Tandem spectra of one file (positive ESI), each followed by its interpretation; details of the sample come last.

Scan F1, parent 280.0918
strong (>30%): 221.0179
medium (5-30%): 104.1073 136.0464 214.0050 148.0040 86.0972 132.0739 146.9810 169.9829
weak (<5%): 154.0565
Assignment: Likely Glycero-3-phosphocholine, C[N+](C)(C)CCOP(=O)([O-])OCC(O)CO (C8H20NO6P, [M+Na]+). Class: Glycerophospholipids. Estimated probability 0.89. Observed at 0.2 min.
Possible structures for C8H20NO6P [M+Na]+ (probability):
- Glycero-3-phosphocholine, C[N+](C)(C)CCOP(=O)([O-])OCC(O)CO: 89%
- something else: 11%
Peaks:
- 221.0179 = C5H11NaO6P+ (loss of C3H9N)
- 146.9810 = C2H5NaO4P+ (loss of C6H15NO2)
- 104.1073 = C5H14NO+ choline

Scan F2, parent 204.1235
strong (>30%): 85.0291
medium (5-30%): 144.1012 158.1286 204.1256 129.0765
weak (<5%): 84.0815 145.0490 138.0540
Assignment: Tentative composition C9H18NO4+. This scan alone may not settle the call. Estimated probability 0.84. Observed at 0.3 min.
Peaks:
- 145.0490 = C6H9O4+ (loss of C3H9N)
- 144.1012 = C7H14NO2+ (loss of C2H4O2)
- 138.0540 = C7H8NO2+ (loss of C2H10O2)
- 85.0291 = C4H5O2+ (loss of C5H13NO2)
- 84.0815 = C5H10N+ (loss of C4H8O4)

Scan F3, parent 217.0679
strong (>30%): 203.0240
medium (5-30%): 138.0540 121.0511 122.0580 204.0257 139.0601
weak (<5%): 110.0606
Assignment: Tentative composition C7H14NaO6+. The call may need more than this one scan. Much of the strong signal is not assigned to this ion. Observed at 0.3 min.

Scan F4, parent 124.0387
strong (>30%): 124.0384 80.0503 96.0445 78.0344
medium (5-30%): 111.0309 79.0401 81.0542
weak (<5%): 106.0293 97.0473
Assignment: Likely nicotinic acid, O=C(O)c1cccnc1 (C6H5NO2, [M+H]+). Class: Pyridines and derivatives. This scan alone may not settle the call. Estimated probability 0.76. Observed at 0.3 min.
Possible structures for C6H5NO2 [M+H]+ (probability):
- nicotinic acid, O=C(O)c1cccnc1: 76%
- 1,4-dihydrofuro[3,4-b]pyrrol-6-one, O=C1OCc2cc[nH]c21: 3%
- something else: 21%
Peaks:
- 124.0384 = C6H6NO2+ precursor
- 111.0309 = C5H5NO2+•
- 106.0293 = C6H4NO+ (loss of H2O)
- 96.0445 = C5H6NO+ (loss of CO)
- 80.0503 = C5H6N+ (loss of CO2)
- 78.0344 = C5H4N+ (loss of CH2O2)

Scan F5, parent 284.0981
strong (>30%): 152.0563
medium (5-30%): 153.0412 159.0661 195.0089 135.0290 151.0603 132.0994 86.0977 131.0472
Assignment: C10H14N5O5+; most likely C10H13N5O5 as [M+H]+. No structure assigned. Class: Purine nucleosides. Estimated probability 0.84. Observed at 0.4 min.
Possible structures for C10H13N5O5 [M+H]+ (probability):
- Guanosine, Nc1nc2c(ncn2C2OC(CO)C(O)C2O)c(=O)[nH]1: 34%
- Crotonoside, Nc1nc(O)nc2c1ncn2C1OC(CO)C(O)C1O: 7%
- something else: 59%
Peaks:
- 159.0661 = C8H7N4+ (loss of C2H7NO5)
- 152.0563 = C5H6N5O+ (loss of C5H8O4)

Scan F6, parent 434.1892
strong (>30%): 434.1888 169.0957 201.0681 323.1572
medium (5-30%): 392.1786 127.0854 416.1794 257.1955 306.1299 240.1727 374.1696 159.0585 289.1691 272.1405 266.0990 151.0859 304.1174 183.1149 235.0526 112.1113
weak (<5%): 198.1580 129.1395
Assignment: C17H32N5O4S2+; most likely C17H31N5O4S2 as [M+H]+. No structure assigned. Estimated probability 0.83. Observed at 0.4 min.
Peaks:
- 434.1888 = C17H32N5O4S2+ precursor
- 306.1299 = C12H24N3O2S2+ (loss of C5H8N2O2)
- 289.1691 = C12H25N4O2S+ (loss of C5H7NO2S)
- 266.0990 = C9H20N3O2S2+ (loss of C8H12N2O2)
- 257.1955 = C12H25N4O2+ (loss of C5H7NO2S2)
- 235.0526 = C11H11N2O2S+ (loss of C6H21N3O2S)
- 201.0681 = C8H13N2O2S+
- 159.0585 = C6H11N2OS+
- 151.0859 = C8H11N2O+
- 127.0854 = C6H11N2O+
- 112.1113 = C7H14N+

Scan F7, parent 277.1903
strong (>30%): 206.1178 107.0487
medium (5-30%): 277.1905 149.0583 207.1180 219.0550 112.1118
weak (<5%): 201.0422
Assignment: C16H25N2O2+; most likely C16H24N2O2 as [M+H]+. No structure assigned. Estimated probability 0.90. Observed at 1.1 min.
Possible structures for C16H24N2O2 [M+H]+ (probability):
- O=C(CCc1ccc(O)cc1)NCCCN1CCCC1 (in silico): 21%
- something else: 79%
Peaks:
- 277.1905 = C16H25N2O2+ precursor
- 206.1178 = C12H16NO2+ (loss of C4H9N)
- 149.0583 = C9H9O2+ (loss of C7H16N2)
- 112.1118 = C7H14N+ (loss of C9H11NO2)
- 107.0487 = C7H7O+ (loss of C9H18N2O)

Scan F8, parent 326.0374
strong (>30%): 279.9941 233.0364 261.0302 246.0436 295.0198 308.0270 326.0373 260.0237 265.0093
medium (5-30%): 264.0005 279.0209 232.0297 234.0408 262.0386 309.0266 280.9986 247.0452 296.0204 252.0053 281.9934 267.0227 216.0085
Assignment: Likely Urothion, CSc1c(C(O)CO)sc2nc3nc(N)[nH]c(=O)c3nc12 (C11H11N5O3S2, [M+H]+). Estimated probability 0.79. Observed at 1.5 min.
Possible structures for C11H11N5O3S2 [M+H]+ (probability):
- Urothion, CSc1c(C(O)CO)sc2nc3nc(N)[nH]c(=O)c3nc12: 79%
- something else: 21%
Peaks:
- 326.0373 = C11H12N5O3S2+ precursor
- 308.0270 = C11H10N5O2S2+ (loss of H2O)
- 295.0198 = C10H9N5O2S2+•
- 279.9941 = C9H6N5O2S2+ (loss of C2H6O)
- 264.0005 = C9H6N5OS2+ (loss of C2H6O2)
- 262.0386 = C10H8N5O2S+ (loss of CH4OS)
- 261.0302 = C10H7N5O2S+•
- 260.0237 = C10H6N5O2S+ (loss of CH6OS)
- 246.0436 = C10H8N5OS+ (loss of CH4O2S)

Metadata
Organism or sample type: Mus musculus
Mass spectrometer: impact
Study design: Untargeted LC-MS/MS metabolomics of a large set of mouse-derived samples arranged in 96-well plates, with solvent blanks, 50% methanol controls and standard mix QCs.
Preparation in this study: C18 reversed-phase UHPLC, Bruker Maxis Impact QTOF, positive polarity data-dependent MS/MS; 5 µL injection; samples in 96-well plates.
Method: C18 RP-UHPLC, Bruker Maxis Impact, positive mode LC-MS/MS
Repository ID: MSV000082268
